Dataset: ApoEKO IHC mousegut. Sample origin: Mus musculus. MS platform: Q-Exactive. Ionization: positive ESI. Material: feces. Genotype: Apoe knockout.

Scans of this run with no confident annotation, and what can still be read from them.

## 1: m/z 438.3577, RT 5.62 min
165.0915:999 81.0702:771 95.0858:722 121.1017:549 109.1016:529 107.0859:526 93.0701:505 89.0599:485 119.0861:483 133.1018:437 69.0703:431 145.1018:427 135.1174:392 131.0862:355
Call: Best ion formula, uncertain: C26H48NO4+. This ion alone may not settle the call. (p = 0.51).
Assigned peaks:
m/z 69.0703 C5H9+
m/z 81.0702 C6H9+
m/z 93.0701 C7H9+
m/z 95.0858 C7H11+
m/z 107.0859 C8H11+
m/z 109.1016 C8H13+
m/z 119.0861 C9H11+
m/z 121.1017 C9H13+
m/z 131.0862 C10H11+
m/z 133.1018 C10H13+
m/z 135.1174 C10H15+
m/z 145.1018 C11H13+
m/z 165.0915 C10H13O2+

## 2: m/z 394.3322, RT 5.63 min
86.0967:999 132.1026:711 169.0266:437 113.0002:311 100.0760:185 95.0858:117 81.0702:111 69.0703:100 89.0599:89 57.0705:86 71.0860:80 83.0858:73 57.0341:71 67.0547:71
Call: A weak lead: FA 18:2 amide of leucine, C24H43NO3, [M+H]+. A better scan would help confirm this. (p = 0.55).
Assigned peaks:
m/z 57.0341 C3H5O+
m/z 57.0705 C4H9+
m/z 67.0547 C5H7+
m/z 69.0703 C5H9+
m/z 71.0860 C5H11+
m/z 81.0702 C6H9+
m/z 83.0858 C6H11+
m/z 86.0967 C5H12N+
m/z 95.0858 C7H11+
m/z 100.0760 C5H10NO+
m/z 132.1026 C6H14NO2+

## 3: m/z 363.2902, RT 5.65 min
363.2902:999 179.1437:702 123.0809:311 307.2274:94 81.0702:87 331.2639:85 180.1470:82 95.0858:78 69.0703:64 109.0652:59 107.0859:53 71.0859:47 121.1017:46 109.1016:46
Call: [M+H]+ of C23H38O3; a weak lead is methyl 11-(3,4-dimethyl-5-pentylfuran-2-yl)undec-10-enoate, CCCCCc1oc(C=CCCCCCCCCC(=O)OC)c(C)c1C or something close to it. (p = 0.65).
Candidates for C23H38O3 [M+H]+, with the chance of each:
methyl 11-(3,4-dimethyl-5-pentylfuran-2-yl)undec-10-enoate, CCCCCc1oc(C=CCCCCCCCCC(=O)OC)c(C)c1C: 0.65
none of these: 0.35
Assigned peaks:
m/z 69.0703 C5H9+
m/z 71.0859 C5H11+
m/z 81.0702 C6H9+
m/z 95.0858 C7H11+
m/z 107.0859 C8H11+
m/z 109.0652 C7H9O+
m/z 109.1016 C8H13+
m/z 121.1017 C9H13+
m/z 123.0809 C8H11O+
m/z 179.1437 C12H19O+
m/z 307.2274 C19H31O3+
m/z 331.2639 C22H35O2+
m/z 363.2902 C23H39O3+ (precursor)

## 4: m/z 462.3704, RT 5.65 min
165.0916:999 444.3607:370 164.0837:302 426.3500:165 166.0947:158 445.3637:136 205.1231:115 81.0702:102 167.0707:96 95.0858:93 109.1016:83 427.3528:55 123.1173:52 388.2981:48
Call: Tentative formulas, best first: C27H48N3O3+, score 0.82; C25H53NO4P+, score 0.17. Top candidate: [M+H]+ of C27H47N3O3. If C27H48N3O3+: main product ions: 444.3607 C27H46N3O2+, 426.3500 C27H44N3O+, 388.2981 C23H38N3O2+, 205.1231 C13H17O2+, 167.0707 C9H11O3+, 165.0916 C10H13O2+, 123.1173 C9H15+, 109.1016 C8H13+, 95.0858 C7H11+, 81.0702 C6H9+. Losses from the precursor: H2O to 444.3607, 2 H2O to 426.3500.

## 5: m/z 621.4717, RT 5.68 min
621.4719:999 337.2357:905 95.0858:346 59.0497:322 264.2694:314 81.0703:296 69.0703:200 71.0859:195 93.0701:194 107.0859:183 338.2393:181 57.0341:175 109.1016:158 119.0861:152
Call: Best ion formula, uncertain: C35H66NaO7+.
Assigned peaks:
m/z 57.0341 C3H5O+
m/z 59.0497 C3H7O+
m/z 69.0703 C5H9+
m/z 71.0859 C5H11+
m/z 81.0703 C6H9+
m/z 93.0701 C7H9+
m/z 95.0858 C7H11+
m/z 107.0859 C8H11+
m/z 109.1016 C8H13+
m/z 119.0861 C9H11+
m/z 337.2357 C18H34NaO4+
m/z 621.4719 C35H66NaO7+ (precursor)

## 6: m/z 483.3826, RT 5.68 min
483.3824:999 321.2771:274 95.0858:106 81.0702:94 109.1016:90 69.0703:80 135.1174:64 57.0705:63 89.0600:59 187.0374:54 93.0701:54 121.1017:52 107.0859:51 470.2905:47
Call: Likely formula C30H52O3 ([M+Na]+, ion C30H52NaO3+). A better scan would help confirm this. (p = 0.82).
Assigned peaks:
m/z 57.0705 C4H9+
m/z 69.0703 C5H9+
m/z 81.0702 C6H9+
m/z 93.0701 C7H9+
m/z 95.0858 C7H11+
m/z 107.0859 C8H11+
m/z 109.1016 C8H13+
m/z 121.1017 C9H13+
m/z 135.1174 C10H15+
m/z 187.0374 C9H8NaO3+
m/z 321.2771 C19H38NaO2+
m/z 483.3824 C30H52NaO3+ (precursor)

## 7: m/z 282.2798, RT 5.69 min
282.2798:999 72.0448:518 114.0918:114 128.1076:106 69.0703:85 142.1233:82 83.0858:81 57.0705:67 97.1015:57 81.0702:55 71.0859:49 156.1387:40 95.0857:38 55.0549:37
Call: A weak lead: FA 16:1 amide of dimethylamine, C18H35NO, [M+H]+. (p = 0.60).
Assigned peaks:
m/z 55.0549 C4H7+
m/z 57.0705 C4H9+
m/z 69.0703 C5H9+
m/z 71.0859 C5H11+
m/z 72.0448 C3H6NO+
m/z 81.0702 C6H9+
m/z 83.0858 C6H11+
m/z 95.0857 C7H11+
m/z 97.1015 C7H13+
m/z 114.0918 C6H12NO+
m/z 128.1076 C7H14NO+
m/z 142.1233 C8H16NO+
m/z 156.1387 C9H18NO+
m/z 282.2798 C18H36NO+ (precursor)

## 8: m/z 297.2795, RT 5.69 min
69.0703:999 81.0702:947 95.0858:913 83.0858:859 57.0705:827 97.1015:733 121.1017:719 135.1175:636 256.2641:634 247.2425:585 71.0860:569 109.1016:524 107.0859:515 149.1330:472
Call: A weak lead: FA 18:1 methyl ester, C19H36O2, [M+H]+. (p = 0.64).
Assigned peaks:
m/z 57.0705 C4H9+
m/z 69.0703 C5H9+
m/z 71.0860 C5H11+
m/z 81.0702 C6H9+
m/z 83.0858 C6H11+
m/z 95.0858 C7H11+
m/z 97.1015 C7H13+
m/z 107.0859 C8H11+
m/z 109.1016 C8H13+
m/z 121.1017 C9H13+
m/z 135.1175 C10H15+
m/z 149.1330 C11H17+
m/z 247.2425 C18H31+

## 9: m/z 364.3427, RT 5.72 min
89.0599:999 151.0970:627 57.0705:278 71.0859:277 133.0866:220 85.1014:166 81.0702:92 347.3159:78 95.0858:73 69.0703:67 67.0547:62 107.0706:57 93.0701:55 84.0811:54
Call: [M+NH4]+ of C20H42O4; a weak lead is 2-[2-(2-tetradecoxyethoxy)ethoxy]ethanol, CCCCCCCCCCCCCCOCCOCCOCCO or something close to it. Likely class: Organooxygen compounds. (p = 0.61).
Candidates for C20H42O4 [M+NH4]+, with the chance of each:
2-[2-(2-tetradecoxyethoxy)ethoxy]ethanol, CCCCCCCCCCCCCCOCCOCCOCCO: 0.61
none of these: 0.39
Assigned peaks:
m/z 57.0705 C4H9+
m/z 67.0547 C5H7+
m/z 69.0703 C5H9+
m/z 71.0859 C5H11+
m/z 81.0702 C6H9+
m/z 85.1014 C6H13+
m/z 93.0701 C7H9+
m/z 95.0858 C7H11+
m/z 107.0706 C4H11O3+
m/z 151.0970 C6H15O4+
m/z 347.3159 C20H43O4+

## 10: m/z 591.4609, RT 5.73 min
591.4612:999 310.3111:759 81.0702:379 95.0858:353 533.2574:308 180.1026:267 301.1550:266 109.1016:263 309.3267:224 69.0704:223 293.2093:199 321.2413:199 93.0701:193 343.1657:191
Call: Low-mass fragments fit 109.1016 C8H13+, 95.0858 C7H11+, 93.0701 C7H9+, 81.0702 C6H9+, 69.0704 C5H9+.

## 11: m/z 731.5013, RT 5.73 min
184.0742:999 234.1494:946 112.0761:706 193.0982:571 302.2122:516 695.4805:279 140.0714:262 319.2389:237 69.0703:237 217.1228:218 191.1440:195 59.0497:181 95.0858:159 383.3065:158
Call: Tentative formulas, best first: C45H67N2O6+, score 0.55. Top candidate: [M+H]+ of C45H66N2O6. If C45H67N2O6+: main product ions: 695.4805 C45H63N2O4+, 383.3065 C25H39N2O+, 319.2389 C19H31N2O2+, 302.2122 C19H28NO2+, 234.1494 C14H20NO2+, 217.1228 C14H17O2+, 193.0982 C10H13N2O2+, 191.1440 C13H19O+, 140.0714 C7H10NO2+, 112.0761 C6H10NO+, 95.0858 C7H11+, 69.0703 C5H9+, 59.0497 C3H7O+. Losses from the precursor: 2 H2O to 695.4805.

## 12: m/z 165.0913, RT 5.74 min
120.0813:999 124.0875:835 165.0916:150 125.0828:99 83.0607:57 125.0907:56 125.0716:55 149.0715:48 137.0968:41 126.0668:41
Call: Low-mass fragments fit 125.0716 C6H9N2O+, 124.0875 C6H10N3+, 120.0813 C8H10N+. Often a marker: 120.0813 (phenylalanine immonium); isomers are possible.

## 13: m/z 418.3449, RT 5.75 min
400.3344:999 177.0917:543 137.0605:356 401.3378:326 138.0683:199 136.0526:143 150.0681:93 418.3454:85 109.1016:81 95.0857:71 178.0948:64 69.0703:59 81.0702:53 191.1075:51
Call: Tentative formulas, best first: C23H49NO3P+, score 0.19; C25H44N3O2+, score 0.14. Losses from the precursor: H2O to 400.3344. Low-mass fragments fit 137.0605 C8H9O2+, 109.1016 C8H13+, 95.0857 C7H11+, 81.0702 C6H9+, 69.0703 C5H9+.

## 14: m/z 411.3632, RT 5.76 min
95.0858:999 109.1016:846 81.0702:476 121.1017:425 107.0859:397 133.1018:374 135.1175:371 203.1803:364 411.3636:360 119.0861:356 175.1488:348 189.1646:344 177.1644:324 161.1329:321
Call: Low-mass fragments fit 161.1329 C12H17+, 135.1175 C10H15+, 133.1018 C10H13+, 121.1017 C9H13+, 119.0861 C9H11+, 109.1016 C8H13+, 107.0859 C8H11+, 95.0858 C7H11+, 81.0702 C6H9+.

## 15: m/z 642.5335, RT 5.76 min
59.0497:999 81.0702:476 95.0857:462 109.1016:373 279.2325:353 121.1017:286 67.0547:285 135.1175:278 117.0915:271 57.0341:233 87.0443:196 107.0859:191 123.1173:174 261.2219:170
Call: Best ion formula, uncertain: C37H72NO7+. (p = 0.52).
Assigned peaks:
m/z 57.0341 C3H5O+
m/z 59.0497 C3H7O+
m/z 67.0547 C5H7+
m/z 81.0702 C6H9+
m/z 87.0443 C4H7O2+
m/z 95.0857 C7H11+
m/z 107.0859 C8H11+
m/z 109.1016 C8H13+
m/z 117.0915 C6H13O2+
m/z 121.1017 C9H13+
m/z 123.1173 C9H15+
m/z 135.1175 C10H15+
m/z 261.2219 C18H29O+
m/z 279.2325 C18H31O2+

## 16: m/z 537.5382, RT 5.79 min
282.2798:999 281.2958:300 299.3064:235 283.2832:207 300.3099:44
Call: [M+H]+ of C34H68N2O2; a weak lead is N-[2-(hexadecanoylamino)ethyl]hexadecanamide, CCCCCCCCCCCCCCCC(=O)NCCNC(=O)CCCCCCCCCCCCCCC or something close to it. (p = 0.68).
Candidates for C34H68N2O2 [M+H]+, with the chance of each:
N-[2-(hexadecanoylamino)ethyl]hexadecanamide, CCCCCCCCCCCCCCCC(=O)NCCNC(=O)CCCCCCCCCCCCCCC: 0.68
none of these: 0.32
Assigned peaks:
m/z 281.2958 C18H37N2+
m/z 282.2798 C18H36NO+
m/z 299.3064 C18H39N2O+

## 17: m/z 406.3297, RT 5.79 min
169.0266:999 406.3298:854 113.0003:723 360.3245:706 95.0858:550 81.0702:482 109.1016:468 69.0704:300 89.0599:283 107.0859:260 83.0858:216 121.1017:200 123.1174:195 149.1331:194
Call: Best ion formula, uncertain: C23H45NNaO3+. This ion alone may not settle the call. (p = 0.51).
Assigned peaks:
m/z 69.0704 C5H9+
m/z 81.0702 C6H9+
m/z 83.0858 C6H11+
m/z 95.0858 C7H11+
m/z 107.0859 C8H11+
m/z 109.1016 C8H13+
m/z 121.1017 C9H13+
m/z 123.1174 C9H15+
m/z 149.1331 C11H17+
m/z 360.3245 C22H43NNaO+
m/z 406.3298 C23H45NNaO3+ (precursor)

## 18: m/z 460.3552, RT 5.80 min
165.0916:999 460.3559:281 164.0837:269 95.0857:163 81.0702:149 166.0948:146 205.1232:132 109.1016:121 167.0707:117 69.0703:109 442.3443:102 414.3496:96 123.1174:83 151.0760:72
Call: Tentative formulas, best first: C27H46N3O3+, score 0.57; C25H51NO4P+, score 0.41. Top candidate: [M+H]+ of C27H45N3O3. If C27H46N3O3+: main product ions: 442.3443 C27H44N3O2+, 414.3496 C26H44N3O+, 205.1232 C13H17O2+, 167.0707 C9H11O3+, 165.0916 C10H13O2+, 151.0760 C9H11O2+, 123.1174 C9H15+, 109.1016 C8H13+, 95.0857 C7H11+, 81.0702 C6H9+, 69.0703 C5H9+. Losses from the precursor: H2O to 442.3443.

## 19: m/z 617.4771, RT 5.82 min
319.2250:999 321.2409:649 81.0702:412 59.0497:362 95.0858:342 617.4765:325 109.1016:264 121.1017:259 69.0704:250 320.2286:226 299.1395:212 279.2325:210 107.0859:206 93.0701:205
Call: Best ion formula, uncertain: C36H66NaO6+.
Assigned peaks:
m/z 59.0497 C3H7O+
m/z 69.0704 C5H9+
m/z 81.0702 C6H9+
m/z 93.0701 C7H9+
m/z 95.0858 C7H11+
m/z 107.0859 C8H11+
m/z 109.1016 C8H13+
m/z 121.1017 C9H13+
m/z 279.2325 C18H31O2+
m/z 319.2250 C18H32NaO3+
m/z 321.2409 C18H34NaO3+
m/z 617.4765 C36H66NaO6+ (precursor)

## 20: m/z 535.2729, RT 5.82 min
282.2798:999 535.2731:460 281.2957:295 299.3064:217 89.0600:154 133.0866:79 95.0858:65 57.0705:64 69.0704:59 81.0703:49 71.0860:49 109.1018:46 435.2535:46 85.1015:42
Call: Low-mass fragments fit 133.0866 C6H13O3+, 95.0858 C7H11+, 89.0600 C4H9O2+, 69.0704 C5H9+, 57.0705 C4H9+. Often a marker: 89.0600 (polyethylene glycol unit); isomers are possible.

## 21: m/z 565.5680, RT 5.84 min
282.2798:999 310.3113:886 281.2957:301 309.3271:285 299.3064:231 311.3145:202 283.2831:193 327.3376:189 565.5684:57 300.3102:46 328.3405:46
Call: Likely N-[2-(hexadecanoylamino)ethyl]octadecanamide, CCCCCCCCCCCCCCCCCC(=O)NCCNC(=O)CCCCCCCCCCCCCCC or a close isomer (C36H72N2O2, [M+H]+). Likely class: Fatty Acyls. (p = 0.73).
Candidates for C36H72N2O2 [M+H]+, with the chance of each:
N-[2-(hexadecanoylamino)ethyl]octadecanamide, CCCCCCCCCCCCCCCCCC(=O)NCCNC(=O)CCCCCCCCCCCCCCC: 0.73
none of these: 0.27
Assigned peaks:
m/z 281.2957 C18H37N2+
m/z 282.2798 C18H36NO+
m/z 299.3064 C18H39N2O+
m/z 309.3271 C20H41N2+
m/z 310.3113 C20H40NO+
m/z 327.3376 C20H43N2O+
m/z 565.5684 C36H73N2O2+ (precursor)

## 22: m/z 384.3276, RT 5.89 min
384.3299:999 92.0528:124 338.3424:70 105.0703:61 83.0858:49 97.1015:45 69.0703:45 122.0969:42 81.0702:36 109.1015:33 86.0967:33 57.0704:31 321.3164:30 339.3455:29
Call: Low-mass fragments fit 122.0969 C8H12N+, 109.1015 C8H13+, 105.0703 C8H9+, 97.1015 C7H13+, 86.0967 C5H12N+, 83.0858 C6H11+, 81.0702 C6H9+, 69.0703 C5H9+, 57.0704 C4H9+. Often a marker: 86.0967 (leucine or isoleucine immonium); isomers are possible.

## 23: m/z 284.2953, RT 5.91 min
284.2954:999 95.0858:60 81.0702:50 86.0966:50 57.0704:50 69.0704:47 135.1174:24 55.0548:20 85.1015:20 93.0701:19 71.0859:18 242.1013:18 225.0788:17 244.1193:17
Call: Likely formula C18H37NO ([M+H]+, ion C18H38NO+). (p = 0.85).
Assigned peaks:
m/z 55.0548 C4H7+
m/z 57.0704 C4H9+
m/z 69.0704 C5H9+
m/z 71.0859 C5H11+
m/z 81.0702 C6H9+
m/z 85.1015 C6H13+
m/z 86.0966 C5H12N+
m/z 93.0701 C7H9+
m/z 95.0858 C7H11+
m/z 135.1174 C10H15+
m/z 284.2954 C18H38NO+ (precursor)

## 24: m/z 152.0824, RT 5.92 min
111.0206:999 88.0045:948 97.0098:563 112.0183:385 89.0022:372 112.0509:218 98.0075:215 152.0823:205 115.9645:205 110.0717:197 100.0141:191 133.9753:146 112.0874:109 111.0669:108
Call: Best ion formula, uncertain: C7H10N3O+. This spectrum alone may not be enough to confirm it. Some main peaks are unassigned, so the spectrum may be mixed.

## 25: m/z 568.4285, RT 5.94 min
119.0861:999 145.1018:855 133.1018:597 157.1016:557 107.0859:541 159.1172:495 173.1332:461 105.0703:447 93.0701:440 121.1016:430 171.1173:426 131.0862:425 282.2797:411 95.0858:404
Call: Tentative formulas, best first: C36H59NO2P+, score 0.17. Low-mass fragments fit 173.1332 C13H17+, 171.1173 C13H15+, 159.1172 C12H15+, 157.1016 C12H13+, 145.1018 C11H13+, 133.1018 C10H13+, 131.0862 C10H11+, 121.1016 C9H13+, 119.0861 C9H11+, 107.0859 C8H11+, 105.0703 C8H9+, 95.0858 C7H11+, 93.0701 C7H9+.

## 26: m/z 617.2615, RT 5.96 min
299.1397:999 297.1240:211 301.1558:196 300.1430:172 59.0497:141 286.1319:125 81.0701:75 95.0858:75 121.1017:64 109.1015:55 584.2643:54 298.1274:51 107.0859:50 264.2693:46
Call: Best ion formula, uncertain: C33H37N4O8+. Likely class: Tetrapyrroles and derivatives. (p = 0.70).
Assigned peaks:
m/z 59.0497 C3H7O+
m/z 81.0701 C6H9+
m/z 95.0858 C7H11+
m/z 107.0859 C8H11+
m/z 109.1015 C8H13+
m/z 121.1017 C9H13+
m/z 286.1319 C16H18N2O3+•
m/z 297.1240 C17H17N2O3+
m/z 299.1397 C17H19N2O3+
m/z 301.1558 C17H21N2O3+

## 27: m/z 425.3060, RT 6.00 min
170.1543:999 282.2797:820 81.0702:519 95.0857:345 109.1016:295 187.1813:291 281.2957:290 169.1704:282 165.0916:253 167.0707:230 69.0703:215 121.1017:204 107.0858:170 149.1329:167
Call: Likely formula C28H40O3 ([M+H]+, ion C28H41O3+). Likely class: Prenol lipids. A better scan would help confirm this. (p = 0.82).
Candidates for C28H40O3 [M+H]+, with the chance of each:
COC1=CC(=O)C(C)=C(CC=C(C)CCC=C(C)CCC=C(C)CCC=C(C)C)C1=O: 0.36
COC1=CC(=O)C(CC=C(C)CCC=C(C)CCC=C(C)CCC=C(C)C)=C(C)C1=O (in silico): 0.03
none of these: 0.61
Assigned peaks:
m/z 69.0703 C5H9+
m/z 81.0702 C6H9+
m/z 95.0857 C7H11+
m/z 107.0858 C8H11+
m/z 109.1016 C8H13+
m/z 121.1017 C9H13+
m/z 149.1329 C11H17+
m/z 165.0916 C10H13O2+
m/z 167.0707 C9H11O3+

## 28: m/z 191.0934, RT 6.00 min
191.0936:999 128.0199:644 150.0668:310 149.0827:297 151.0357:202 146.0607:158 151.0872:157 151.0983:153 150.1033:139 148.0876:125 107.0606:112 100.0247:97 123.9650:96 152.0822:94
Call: Best ion formula, uncertain: C9H11N4O+. A better scan would help confirm this. (p = 0.81).
Assigned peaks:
m/z 107.0606 C6H7N2+
m/z 148.0876 C8H10N3+
m/z 149.0827 C7H9N4+
m/z 150.0668 C7H8N3O+
m/z 151.0872 C8H11N2O+
m/z 152.0822 C7H10N3O+
m/z 191.0936 C9H11N4O+ (precursor)

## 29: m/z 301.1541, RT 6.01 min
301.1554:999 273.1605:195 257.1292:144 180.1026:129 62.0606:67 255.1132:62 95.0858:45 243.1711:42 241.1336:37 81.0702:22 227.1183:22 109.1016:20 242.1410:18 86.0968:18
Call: Best ion formula, uncertain: C17H21N2O3+. A better scan would help confirm this. (p = 0.90).
Assigned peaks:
m/z 62.0606 C2H8NO+
m/z 81.0702 C6H9+
m/z 86.0968 C5H12N+
m/z 95.0858 C7H11+
m/z 109.1016 C8H13+
m/z 180.1026 C10H14NO2+
m/z 227.1183 C14H15N2O+
m/z 241.1336 C15H17N2O+
m/z 255.1132 C15H15N2O2+
m/z 257.1292 C15H17N2O2+
m/z 273.1605 C16H21N2O2+
m/z 301.1554 C17H21N2O3+ (precursor)
